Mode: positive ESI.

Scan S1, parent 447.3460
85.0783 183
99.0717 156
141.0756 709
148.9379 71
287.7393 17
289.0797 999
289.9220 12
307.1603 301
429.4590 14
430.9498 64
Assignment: Ion formula probably C28H47O4+. This scan alone may not settle the call. Some main peaks are unassigned, so the spectrum may be mixed. Retention time: 3767 s.

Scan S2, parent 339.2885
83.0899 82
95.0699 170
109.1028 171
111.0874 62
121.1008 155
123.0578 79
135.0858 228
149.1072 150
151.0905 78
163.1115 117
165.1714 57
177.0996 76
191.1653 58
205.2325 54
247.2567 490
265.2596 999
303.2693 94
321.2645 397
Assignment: Ion formula probably C21H39O3+. Some main peaks are unassigned, so the spectrum may be mixed. Retention time: 3769 s.

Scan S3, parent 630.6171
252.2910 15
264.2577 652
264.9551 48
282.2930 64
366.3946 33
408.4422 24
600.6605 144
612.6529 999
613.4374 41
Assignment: Ion formula C42H80NO2+; adduct and structure open. This scan alone may not settle the call. Some main peaks are unassigned, so the spectrum may be mixed. Retention time: 3770 s.

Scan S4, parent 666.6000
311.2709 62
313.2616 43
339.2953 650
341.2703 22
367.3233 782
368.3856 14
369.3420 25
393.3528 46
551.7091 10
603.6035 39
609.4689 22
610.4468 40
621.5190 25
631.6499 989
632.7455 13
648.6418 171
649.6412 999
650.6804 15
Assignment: Ion formula probably C41H80NO5+. Some main peaks are unassigned, so the spectrum may be mixed. Retention time: 3771 s.

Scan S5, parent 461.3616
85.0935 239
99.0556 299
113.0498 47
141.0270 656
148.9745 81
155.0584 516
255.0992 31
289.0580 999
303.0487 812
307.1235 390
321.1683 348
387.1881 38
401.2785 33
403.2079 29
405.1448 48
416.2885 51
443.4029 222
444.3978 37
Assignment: Ion formula C29H49O4+; adduct and structure open. This scan alone may not settle the call. Some main peaks are unassigned, so the spectrum may be mixed. Retention time: 3773 s.

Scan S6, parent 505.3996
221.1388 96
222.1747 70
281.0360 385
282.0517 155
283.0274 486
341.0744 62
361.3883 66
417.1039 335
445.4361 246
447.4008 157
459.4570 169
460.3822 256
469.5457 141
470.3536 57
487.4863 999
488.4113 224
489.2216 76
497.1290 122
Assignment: Reads as siloxane background ion. This scan alone may not settle the call. Estimated probability 0.93. Retention time: 3829 s.

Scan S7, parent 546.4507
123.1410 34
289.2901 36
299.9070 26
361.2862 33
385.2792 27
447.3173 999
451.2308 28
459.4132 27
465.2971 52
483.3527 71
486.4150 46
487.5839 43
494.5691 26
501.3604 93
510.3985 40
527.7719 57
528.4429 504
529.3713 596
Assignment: Ion formula probably C34H60NO4+. Retention time: 3835 s.

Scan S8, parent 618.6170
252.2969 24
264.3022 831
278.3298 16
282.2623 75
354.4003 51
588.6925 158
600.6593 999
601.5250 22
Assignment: Ion formula C41H80NO2+; adduct and structure open. This scan alone may not settle the call. Some main peaks are unassigned, so the spectrum may be mixed. Retention time: 3842 s.

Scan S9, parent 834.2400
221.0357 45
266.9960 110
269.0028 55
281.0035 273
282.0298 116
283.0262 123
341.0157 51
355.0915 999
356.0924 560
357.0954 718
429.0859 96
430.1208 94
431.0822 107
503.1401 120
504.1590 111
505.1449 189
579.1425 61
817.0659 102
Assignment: Reads as siloxane background ion. This scan alone may not settle the call. Estimated probability 0.93. Retention time: 3861 s.

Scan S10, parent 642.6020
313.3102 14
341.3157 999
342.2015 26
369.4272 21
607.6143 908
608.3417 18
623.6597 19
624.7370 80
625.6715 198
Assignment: Ion formula probably C39H80NO5+. This scan alone may not settle the call. Some main peaks are unassigned, so the spectrum may be mixed. Retention time: 3867 s.

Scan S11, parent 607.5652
95.0856 399 C7H11+
97.1013 221 C7H13+
99.0805 7
99.1169 7
109.1012 300 C8H13+
111.1168 117 C8H15+
123.1168 182 C9H15+
125.1326 27 C9H17+
137.1325 86 C10H17+
151.1482 31 C11H19+
165.1637 21 C12H21+
179.1793 15
193.1948 14
249.2575 45 C18H33+
267.2680 147 C18H35O+
439.2022 8
495.2660 26
607.5649 999 C39H75O4+ precursor
Assignment: Ion formula C39H75O4+; adduct and structure open. Likely class: Glycerolipids. Estimated probability 1.00. Retention time: 3867 s.

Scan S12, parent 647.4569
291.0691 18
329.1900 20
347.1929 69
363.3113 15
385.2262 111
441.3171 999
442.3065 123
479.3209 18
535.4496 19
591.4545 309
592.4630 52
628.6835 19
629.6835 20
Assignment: Ion formula probably C42H64O3P+. This scan alone may not settle the call. Retention time: 3874 s.

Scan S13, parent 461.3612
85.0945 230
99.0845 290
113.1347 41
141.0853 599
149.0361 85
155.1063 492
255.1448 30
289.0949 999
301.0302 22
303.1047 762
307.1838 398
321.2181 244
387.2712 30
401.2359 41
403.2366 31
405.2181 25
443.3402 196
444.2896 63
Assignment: Ion formula C29H49O4+; adduct and structure open. This scan alone may not settle the call. Some main peaks are unassigned, so the spectrum may be mixed. Retention time: 3875 s.

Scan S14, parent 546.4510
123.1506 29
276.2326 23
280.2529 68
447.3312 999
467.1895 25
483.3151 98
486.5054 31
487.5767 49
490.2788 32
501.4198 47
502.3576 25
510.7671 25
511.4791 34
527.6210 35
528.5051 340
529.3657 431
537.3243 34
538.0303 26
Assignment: Ion formula probably C34H60NO4+. This scan alone may not settle the call. Retention time: 3895 s.

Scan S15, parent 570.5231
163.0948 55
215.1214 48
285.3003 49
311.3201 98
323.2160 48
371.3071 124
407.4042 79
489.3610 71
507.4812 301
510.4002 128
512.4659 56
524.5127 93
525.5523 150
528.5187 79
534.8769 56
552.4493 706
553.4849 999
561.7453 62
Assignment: Ion formula probably C38H68NO2+. Retention time: 3927 s.

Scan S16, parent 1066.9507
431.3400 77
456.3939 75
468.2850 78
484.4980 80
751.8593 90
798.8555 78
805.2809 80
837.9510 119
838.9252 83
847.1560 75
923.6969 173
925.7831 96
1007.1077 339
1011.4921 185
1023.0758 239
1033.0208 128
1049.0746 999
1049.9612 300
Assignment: Ion formula probably C72H124NO4+. Another ion of the same compound would help confirm this. Retention time: 3929 s.

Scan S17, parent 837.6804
146.9817 145 C2H5NaO4P+
184.0730 33
614.6220 24
632.6329 26
653.6004 52
654.6153 999
777.5946 19
778.6080 411 C44H86NNaO6P+ (loss of C3H9N)
837.6769 29 C47H95N2NaO6P+ precursor
Assignment: Likely the lipid SM 42:1;O2 (C47H95N2O6P, [M+Na]+). Estimated probability 0.87. Retention time: 3940 s.

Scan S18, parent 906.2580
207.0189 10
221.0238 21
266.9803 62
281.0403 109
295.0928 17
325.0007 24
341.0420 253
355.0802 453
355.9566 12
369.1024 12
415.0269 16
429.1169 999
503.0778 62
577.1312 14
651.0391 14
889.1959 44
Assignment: Reads as siloxane background ion. This scan alone may not settle the call. Estimated probability 0.93. Retention time: 3943 s.

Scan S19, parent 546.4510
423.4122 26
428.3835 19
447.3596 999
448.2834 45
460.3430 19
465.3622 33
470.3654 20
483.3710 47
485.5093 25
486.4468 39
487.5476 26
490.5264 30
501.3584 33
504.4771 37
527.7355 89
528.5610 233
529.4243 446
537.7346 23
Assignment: Ion formula probably C34H60NO4+. Retention time: 3972 s.

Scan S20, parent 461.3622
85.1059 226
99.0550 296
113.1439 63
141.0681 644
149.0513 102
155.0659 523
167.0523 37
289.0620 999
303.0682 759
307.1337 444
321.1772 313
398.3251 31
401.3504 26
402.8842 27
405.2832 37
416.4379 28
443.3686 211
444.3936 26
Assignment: Ion formula C29H49O4+; adduct and structure open. This scan alone may not settle the call. Some main peaks are unassigned, so the spectrum may be mixed. Retention time: 3975 s.

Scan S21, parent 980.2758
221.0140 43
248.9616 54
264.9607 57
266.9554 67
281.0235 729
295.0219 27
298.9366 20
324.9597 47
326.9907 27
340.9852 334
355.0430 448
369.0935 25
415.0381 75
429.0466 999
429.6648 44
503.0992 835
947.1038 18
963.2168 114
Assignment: Reads as siloxane background ion. This scan alone may not settle the call. Estimated probability 0.93. Retention time: 4008 s.

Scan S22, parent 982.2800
264.9954 85
266.9767 122
281.0308 999
282.0104 366 C7H8NO11+
283.0335 324
341.0035 396
342.0035 188
343.0444 173 C17H11O8+
355.0689 583 C18H13NO7+•
356.0766 270 C18H14NO7+
357.0535 297
429.0883 952 C14H21O15+
430.0943 582 C14H22O15+•
431.0991 735
503.1202 714 C24H23O12+
504.1500 527 C24H26NO11+
505.1517 805
965.2424 256
Assignment: Ion formula probably C43H52NO25+. Estimated probability 0.52. Retention time: 4008 s.

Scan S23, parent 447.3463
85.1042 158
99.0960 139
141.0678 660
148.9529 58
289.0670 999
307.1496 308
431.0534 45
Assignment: Ion formula probably C28H47O4+. This scan alone may not settle the call. Some main peaks are unassigned, so the spectrum may be mixed. Retention time: 4013 s.

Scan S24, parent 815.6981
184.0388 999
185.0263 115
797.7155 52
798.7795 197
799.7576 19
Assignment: Ion formula probably C47H96N2O6P+. This scan alone may not settle the call. Retention time: 4039 s.

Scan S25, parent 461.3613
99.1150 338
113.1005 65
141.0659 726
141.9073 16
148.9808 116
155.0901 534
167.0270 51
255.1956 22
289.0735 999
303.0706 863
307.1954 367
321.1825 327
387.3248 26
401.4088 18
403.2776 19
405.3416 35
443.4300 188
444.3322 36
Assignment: Ion formula C29H49O4+; adduct and structure open. This scan alone may not settle the call. Some main peaks are unassigned, so the spectrum may be mixed. Retention time: 4042 s.

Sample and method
Organism: Mus musculus
MS platform: LTQ Orbitrap Velos
Method: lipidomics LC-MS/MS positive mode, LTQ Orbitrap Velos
Time: 7 days
Material: lung
Project: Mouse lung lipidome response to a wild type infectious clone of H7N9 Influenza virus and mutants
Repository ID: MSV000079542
